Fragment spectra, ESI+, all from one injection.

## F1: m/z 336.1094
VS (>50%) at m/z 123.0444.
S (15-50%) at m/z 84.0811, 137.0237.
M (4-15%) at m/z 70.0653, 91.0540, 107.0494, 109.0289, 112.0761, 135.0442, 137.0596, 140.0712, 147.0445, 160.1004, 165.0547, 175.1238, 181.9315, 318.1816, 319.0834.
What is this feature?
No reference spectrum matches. Formula candidates: C16H18NO7+ 0.78. Under C16H18NO7+: assigned ions: 319.0834 C16H15O7+, 165.0547 C9H9O3+, 147.0445 C9H7O2+, 137.0596 C8H9O2+, 137.0237 C7H5O3+, 135.0442 C8H7O2+, 123.0444 C7H7O2+, 109.0289 C6H5O2+, 107.0494 C7H7O+, 91.0540 C7H7+. Precursor loses NH3 to 319.0834. Observed at 3.8 min.

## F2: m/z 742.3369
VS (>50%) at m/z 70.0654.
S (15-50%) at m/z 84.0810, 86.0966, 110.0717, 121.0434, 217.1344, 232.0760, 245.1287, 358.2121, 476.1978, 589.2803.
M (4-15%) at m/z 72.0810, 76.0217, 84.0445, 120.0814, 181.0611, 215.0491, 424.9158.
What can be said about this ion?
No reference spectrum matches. Formula: undetermined. Low-mass fragments fit 120.0814 C8H10N+, 86.0966 C5H12N+, 84.0810 C5H10N+, 84.0445 C4H6NO+, 72.0810 C4H10N+, 70.0654 C4H8N+. Observed at 3.9 min.

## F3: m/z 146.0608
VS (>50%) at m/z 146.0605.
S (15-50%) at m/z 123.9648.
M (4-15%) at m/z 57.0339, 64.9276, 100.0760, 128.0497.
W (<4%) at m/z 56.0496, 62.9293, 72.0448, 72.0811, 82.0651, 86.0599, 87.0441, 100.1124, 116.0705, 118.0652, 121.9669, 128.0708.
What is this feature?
Ion formula C9H8NO+; adduct and structure open. Observed at 4.2 min.

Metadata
Species: Mus musculus
Instrument: Q Exactive
Method: Q Exactive
Strain: C57BL/6J
Material: feces
Project: Hyperglycemic Gut Antibiotic Resilience
Repository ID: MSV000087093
